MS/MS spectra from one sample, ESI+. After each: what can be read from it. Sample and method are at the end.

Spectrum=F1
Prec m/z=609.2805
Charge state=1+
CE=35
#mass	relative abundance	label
448.273	100
397.233	93	C20H33N2O6+
395.312	38
398.363	25
577.299	23
449.359	20
195.070	18
436.220	13
396.410	13
368.198	12
365.265	10
236.162	10
591.176	7
578.301	7
366.255	5
592.279	5
363.176	4	C15H27N2O8+
174.034	3
434.122	3
380.245	2
224.218	2
560.290	2
$$$$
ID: [M+H]+ of C33H40N2O9; best candidate, uncertain: Reserpine, COC(=O)C1C2CC3c4[nH]c5cc(OC)ccc5c4CCN3CC2CC(OC(=O)c2cc(OC)c(OC)c(OC)c2)C1OC. A better scan would help confirm this. Eluted at 3247 s.
Possible structures for C33H40N2O9 [M+H]+ (probability): Reserpine, COC(=O)C1C2CC3c4[nH]c5cc(OC)ccc5c4CCN3CC2CC(OC(=O)c2cc(OC)c(OC)c(OC)c2)C1OC: 51%; Methoserpidine, COC(=O)C1C2CC3c4[nH]c5ccc(OC)cc5c4CCN3CC2CC(OC(=O)c2cc(OC)c(OC)c(OC)c2)C1OC: 9%; COC(=O)C1C2CC3c4[nH]c5cc(CO)ccc5c4CCN3CC2CC(OC(=O)c2cc(OC)c(OC)c(OC)c2)C1OC: 3%; not listed: 37%

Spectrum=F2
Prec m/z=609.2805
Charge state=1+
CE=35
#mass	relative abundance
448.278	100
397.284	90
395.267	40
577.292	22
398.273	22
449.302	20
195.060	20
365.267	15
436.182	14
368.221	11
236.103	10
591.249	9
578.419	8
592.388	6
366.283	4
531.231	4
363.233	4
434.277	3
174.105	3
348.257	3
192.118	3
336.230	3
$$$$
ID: Ion formula probably C33H41N2O9+. A better scan would help confirm this. Eluted at 3245 s.

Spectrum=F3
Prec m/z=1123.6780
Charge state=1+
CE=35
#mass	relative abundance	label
1065.605	100	C56H82N8NaO11+ (C4H10 lost)
1066.653	55
1105.582	22
1106.667	14
994.544	8	C54H77N5NaO11+
1067.755	8
1037.646	4
995.584	4
1038.591	3
863.505	3
1095.559	3
898.458	3
1096.646	2
1107.733	2
864.641	2
1061.606	2
948.574	1
881.537	1
1062.691	1
$$$$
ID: [M+Na]+ of C60H92N8O11; a weak lead is Aureobasidin A, CCC(C)C1NC(=O)C2CCCN2C(=O)C(Cc2ccccc2)N(C)C(=O)C(Cc2ccccc2)NC(=O)C(C(C)C)N(C)C(=O)C(C(C)CC)OC(=O)C(C(C)(C)O)N(C)C(=O)C(CC(C)C)NC(=O)C(C(C)C)N(C)C1=O or something close to it. A better scan would help confirm this. Eluted at 3251 s.
Possible structures for C60H92N8O11 [M+Na]+ (probability): Aureobasidin A, CCC(C)C1NC(=O)C2CCCN2C(=O)C(Cc2ccccc2)N(C)C(=O)C(Cc2ccccc2)NC(=O)C(C(C)C)N(C)C(=O)C(C(C)CC)OC(=O)C(C(C)(C)O)N(C)C(=O)C(CC(C)C)NC(=O)C(C(C)C)N(C)C1=O: 14%; not listed: 86%

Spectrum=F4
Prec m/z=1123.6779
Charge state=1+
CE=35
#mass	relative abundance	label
1065.628	100
1066.623	62	C57H85N7NaO11+ (C3H7N lost)
1105.676	22	C60H90N8NaO10+ (H2O lost)
1106.663	17
994.592	8
1067.646	8
1037.630	5
995.624	4
863.411	3
1095.618	3
1038.659	3
898.463	2
1061.688	2
1096.643	2
1107.716	2
864.430	1
948.522	1
949.643	1
966.639	1
967.738	1
881.573	1
$$$$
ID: [M+Na]+ of C60H92N8O11; a weak lead is Aureobasidin A, CCC(C)C1NC(=O)C2CCCN2C(=O)C(Cc2ccccc2)N(C)C(=O)C(Cc2ccccc2)NC(=O)C(C(C)C)N(C)C(=O)C(C(C)CC)OC(=O)C(C(C)(C)O)N(C)C(=O)C(CC(C)C)NC(=O)C(C(C)C)N(C)C1=O or something close to it. A better scan would help confirm this. Eluted at 3256 s.
Possible structures for C60H92N8O11 [M+Na]+ (probability): Aureobasidin A, CCC(C)C1NC(=O)C2CCCN2C(=O)C(Cc2ccccc2)N(C)C(=O)C(Cc2ccccc2)NC(=O)C(C(C)C)N(C)C(=O)C(C(C)CC)OC(=O)C(C(C)(C)O)N(C)C(=O)C(CC(C)C)NC(=O)C(C(C)C)N(C)C1=O: 68%; not listed: 32%

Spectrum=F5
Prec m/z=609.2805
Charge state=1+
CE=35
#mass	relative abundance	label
448.240	100
397.239	87	C25H33O4+
395.244	38
449.220	23
577.250	23	C32H37N2O8+ (CH4O lost)
398.293	22
195.154	17
436.117	15
365.278	12
368.273	10
236.108	9	C16H14NO+
578.309	8
591.252	5
592.198	5
366.284	4
363.267	4
348.235	4
174.142	3
224.164	3
434.231	3
560.407	3
192.185	3
$$$$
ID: [M+H]+ of C33H40N2O9; best candidate, uncertain: Reserpine, COC(=O)C1C2CC3c4[nH]c5cc(OC)ccc5c4CCN3CC2CC(OC(=O)c2cc(OC)c(OC)c(OC)c2)C1OC. A better scan would help confirm this. Eluted at 3255 s.
Possible structures for C33H40N2O9 [M+H]+ (probability): Reserpine, COC(=O)C1C2CC3c4[nH]c5cc(OC)ccc5c4CCN3CC2CC(OC(=O)c2cc(OC)c(OC)c(OC)c2)C1OC: 58%; Methoserpidine, COC(=O)C1C2CC3c4[nH]c5ccc(OC)cc5c4CCN3CC2CC(OC(=O)c2cc(OC)c(OC)c(OC)c2)C1OC: 6%; not listed: 36%

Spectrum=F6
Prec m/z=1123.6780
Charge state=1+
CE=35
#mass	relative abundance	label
1065.666	100
1066.616	55	C57H85N7NaO11+ (C3H7N lost)
1105.660	24	C60H90N8NaO10+ (H2O lost)
1106.595	14
994.650	7
1067.621	5
995.594	4
1037.622	4
1095.667	4
1038.655	3
863.558	3
1096.636	2
898.533	2
864.483	2
1061.701	2
1107.658	1
948.481	1
1062.680	1
899.657	1
$$$$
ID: [M+Na]+ of C60H92N8O11; a weak lead is Aureobasidin A, CCC(C)C1NC(=O)C2CCCN2C(=O)C(Cc2ccccc2)N(C)C(=O)C(Cc2ccccc2)NC(=O)C(C(C)C)N(C)C(=O)C(C(C)CC)OC(=O)C(C(C)(C)O)N(C)C(=O)C(CC(C)C)NC(=O)C(C(C)C)N(C)C1=O or something close to it. A better scan would help confirm this. Eluted at 3253 s.
Possible structures for C60H92N8O11 [M+Na]+ (probability): Aureobasidin A, CCC(C)C1NC(=O)C2CCCN2C(=O)C(Cc2ccccc2)N(C)C(=O)C(Cc2ccccc2)NC(=O)C(C(C)C)N(C)C(=O)C(C(C)CC)OC(=O)C(C(C)(C)O)N(C)C(=O)C(CC(C)C)NC(=O)C(C(C)C)N(C)C1=O: 14%; not listed: 86%

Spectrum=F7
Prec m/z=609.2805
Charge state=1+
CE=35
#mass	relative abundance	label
448.209	100
397.311	93
395.206	45
577.273	25
449.247	21
398.354	19
396.442	18
195.093	18	C13H11N2+
365.078	14	C19H13N2O6+
436.129	13
236.281	10
368.199	10	C26H26NO+
578.281	9
591.321	6
363.289	5
592.373	5
366.227	5	C20H32NO5+
174.129	3
437.237	3
547.224	3
434.318	3
224.108	3
$$$$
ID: [M+H]+ of C33H40N2O9; best candidate, uncertain: Reserpine, COC(=O)C1C2CC3c4[nH]c5cc(OC)ccc5c4CCN3CC2CC(OC(=O)c2cc(OC)c(OC)c(OC)c2)C1OC. A better scan would help confirm this. Eluted at 3248 s.
Possible structures for C33H40N2O9 [M+H]+ (probability): Reserpine, COC(=O)C1C2CC3c4[nH]c5cc(OC)ccc5c4CCN3CC2CC(OC(=O)c2cc(OC)c(OC)c(OC)c2)C1OC: 51%; Methoserpidine, COC(=O)C1C2CC3c4[nH]c5ccc(OC)cc5c4CCN3CC2CC(OC(=O)c2cc(OC)c(OC)c(OC)c2)C1OC: 16%; not listed: 33%

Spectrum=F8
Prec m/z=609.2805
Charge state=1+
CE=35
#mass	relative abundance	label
448.194	100
397.284	93	C25H37N2O2+
395.263	45
449.279	23	C28H37N2O3+
398.278	23
577.258	22	C32H37N2O8+ (CH4O lost)
195.115	19
365.266	15
436.201	13
368.172	10	C18H26NO7+
236.116	8
578.266	8
363.256	5
591.218	5
366.387	5
592.284	4
224.180	4
434.210	3
348.182	3
174.117	3
437.294	3
413.295	3
$$$$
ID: [M+H]+ of C33H40N2O9; best candidate, uncertain: Reserpine, COC(=O)C1C2CC3c4[nH]c5cc(OC)ccc5c4CCN3CC2CC(OC(=O)c2cc(OC)c(OC)c(OC)c2)C1OC. Eluted at 3253 s.
Possible structures for C33H40N2O9 [M+H]+ (probability): Reserpine, COC(=O)C1C2CC3c4[nH]c5cc(OC)ccc5c4CCN3CC2CC(OC(=O)c2cc(OC)c(OC)c(OC)c2)C1OC: 56%; not listed: 44%

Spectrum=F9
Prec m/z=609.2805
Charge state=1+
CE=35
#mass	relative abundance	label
448.285	100	C29H38NO3+
397.303	94
395.233	49	C24H31N2O3+
577.290	26
449.251	22
398.333	20
195.110	20
396.437	18
365.232	14
436.172	13
368.219	11
578.350	9
236.237	8	C16H30N+
591.238	6
592.271	5
363.247	5
366.233	4
434.260	4
224.190	3
174.026	3
348.250	3
336.260	3
$$$$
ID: [M+H]+ of C33H40N2O9; best candidate, uncertain: Reserpine, COC(=O)C1C2CC3c4[nH]c5cc(OC)ccc5c4CCN3CC2CC(OC(=O)c2cc(OC)c(OC)c(OC)c2)C1OC. A better scan would help confirm this. Eluted at 3256 s.
Possible structures for C33H40N2O9 [M+H]+ (probability): Reserpine, COC(=O)C1C2CC3c4[nH]c5cc(OC)ccc5c4CCN3CC2CC(OC(=O)c2cc(OC)c(OC)c(OC)c2)C1OC: 51%; Methoserpidine, COC(=O)C1C2CC3c4[nH]c5ccc(OC)cc5c4CCN3CC2CC(OC(=O)c2cc(OC)c(OC)c(OC)c2)C1OC: 17%; COC(=O)C1=C(OC)C(OC(=O)c2cc(OC)c(OC)c(OC)c2)CC2CN3CCC4c5ccc(OC)cc5NC4C3CC12: 3%; not listed: 29%

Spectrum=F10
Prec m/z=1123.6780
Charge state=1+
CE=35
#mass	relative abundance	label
1065.608	100	C56H82N8NaO11+ (C4H10 lost)
1066.627	58	C57H85N7NaO11+ (C3H7N lost)
1105.654	25
1106.619	15
994.579	7
1067.705	6
1037.658	5
995.540	5	C53H76N6NaO11+
863.439	3
1038.649	3
1095.576	3
1096.580	2
864.485	2
1107.602	2
898.583	2
948.537	2
1061.726	2
949.725	1
$$$$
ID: [M+Na]+ of C60H92N8O11; a weak lead is Aureobasidin A, CCC(C)C1NC(=O)C2CCCN2C(=O)C(Cc2ccccc2)N(C)C(=O)C(Cc2ccccc2)NC(=O)C(C(C)C)N(C)C(=O)C(C(C)CC)OC(=O)C(C(C)(C)O)N(C)C(=O)C(CC(C)C)NC(=O)C(C(C)C)N(C)C1=O or something close to it. A better scan would help confirm this. Eluted at 3254 s.
Possible structures for C60H92N8O11 [M+Na]+ (probability): Aureobasidin A, CCC(C)C1NC(=O)C2CCCN2C(=O)C(Cc2ccccc2)N(C)C(=O)C(Cc2ccccc2)NC(=O)C(C(C)C)N(C)C(=O)C(C(C)CC)OC(=O)C(C(C)(C)O)N(C)C(=O)C(CC(C)C)NC(=O)C(C(C)C)N(C)C1=O: 68%; not listed: 32%

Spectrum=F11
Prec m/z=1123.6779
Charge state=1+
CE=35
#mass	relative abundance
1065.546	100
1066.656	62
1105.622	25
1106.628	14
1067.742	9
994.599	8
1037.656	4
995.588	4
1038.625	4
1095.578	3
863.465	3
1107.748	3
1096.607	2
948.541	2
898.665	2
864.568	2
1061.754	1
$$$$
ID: Ion formula probably C60H92N8NaO11+. A better scan would help confirm this. Much of the strong signal is not assigned to this ion. Eluted at 3250 s.

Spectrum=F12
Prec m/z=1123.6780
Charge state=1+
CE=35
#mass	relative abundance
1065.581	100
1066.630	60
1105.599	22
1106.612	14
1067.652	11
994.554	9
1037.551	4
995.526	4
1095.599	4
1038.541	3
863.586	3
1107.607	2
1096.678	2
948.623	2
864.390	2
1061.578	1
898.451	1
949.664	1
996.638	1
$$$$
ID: Ion formula probably C60H92N8NaO11+. A better scan would help confirm this. Much of the strong signal is not assigned to this ion. Eluted at 3246 s.

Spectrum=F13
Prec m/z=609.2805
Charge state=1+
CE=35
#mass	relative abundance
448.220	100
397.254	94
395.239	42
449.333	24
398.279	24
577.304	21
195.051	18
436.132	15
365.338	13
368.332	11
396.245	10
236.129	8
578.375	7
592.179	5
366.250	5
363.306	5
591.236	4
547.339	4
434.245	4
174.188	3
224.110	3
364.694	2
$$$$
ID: Ion formula probably C33H41N2O9+. A better scan would help confirm this. Eluted at 3252 s.

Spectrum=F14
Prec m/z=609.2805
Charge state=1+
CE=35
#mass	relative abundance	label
448.232	100	C24H34NO7+
397.283	87
395.204	40
577.218	26
449.234	24
195.049	20	C6H11O7+
398.255	19
396.456	18
436.225	12	C30H30NO2+
368.212	11
365.249	10	C25H33O2+
578.336	8
236.199	8	C15H26NO+
591.186	5
366.318	5
363.216	4	C21H31O5+
592.270	4
348.211	3
434.136	3
174.188	3
336.249	2
547.210	2
$$$$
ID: [M+H]+ of C33H40N2O9; best candidate, uncertain: Reserpine, COC(=O)C1C2CC3c4[nH]c5cc(OC)ccc5c4CCN3CC2CC(OC(=O)c2cc(OC)c(OC)c(OC)c2)C1OC. A better scan would help confirm this. Eluted at 3250 s.
Possible structures for C33H40N2O9 [M+H]+ (probability): Reserpine, COC(=O)C1C2CC3c4[nH]c5cc(OC)ccc5c4CCN3CC2CC(OC(=O)c2cc(OC)c(OC)c(OC)c2)C1OC: 50%; Methoserpidine, COC(=O)C1C2CC3c4[nH]c5ccc(OC)cc5c4CCN3CC2CC(OC(=O)c2cc(OC)c(OC)c(OC)c2)C1OC: 9%; COC(=O)C1C2CC3c4[nH]c5cc(CO)ccc5c4CCN3CC2CC(OC(=O)c2cc(OC)c(OC)c(OC)c2)C1OC: 3%; not listed: 38%

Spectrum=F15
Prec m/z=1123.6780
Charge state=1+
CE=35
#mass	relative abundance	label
1065.606	100	C56H82N8NaO11+ (C4H10 lost)
1066.636	59	C59H89N5NaO11+ (CH3N3 lost)
1105.601	22
1106.585	16
994.590	9
1067.705	7
995.594	5
1037.635	4
863.514	4
1095.646	3
1038.587	3
1107.587	2
898.588	2
1096.692	2
948.642	2
864.489	1
1061.641	1
1062.701	1
881.498	1
949.680	1
$$$$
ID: [M+Na]+ of C60H92N8O11; a weak lead is Aureobasidin A, CCC(C)C1NC(=O)C2CCCN2C(=O)C(Cc2ccccc2)N(C)C(=O)C(Cc2ccccc2)NC(=O)C(C(C)C)N(C)C(=O)C(C(C)CC)OC(=O)C(C(C)(C)O)N(C)C(=O)C(CC(C)C)NC(=O)C(C(C)C)N(C)C1=O or something close to it. A better scan would help confirm this. Eluted at 3248 s.
Possible structures for C60H92N8O11 [M+Na]+ (probability): Aureobasidin A, CCC(C)C1NC(=O)C2CCCN2C(=O)C(Cc2ccccc2)N(C)C(=O)C(Cc2ccccc2)NC(=O)C(C(C)C)N(C)C(=O)C(C(C)CC)OC(=O)C(C(C)(C)O)N(C)C(=O)C(CC(C)C)NC(=O)C(C(C)C)N(C)C1=O: 14%; not listed: 86%

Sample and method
Study organism: Cucurbita maxima
Mass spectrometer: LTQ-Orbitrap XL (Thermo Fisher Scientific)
Run details: tissue: fruit; organism: Cucurbita maxima; treatment: raw; isolate: KDRI2022_SE67_CM0001
Study: LC-MS analysis of boiled squash
Repository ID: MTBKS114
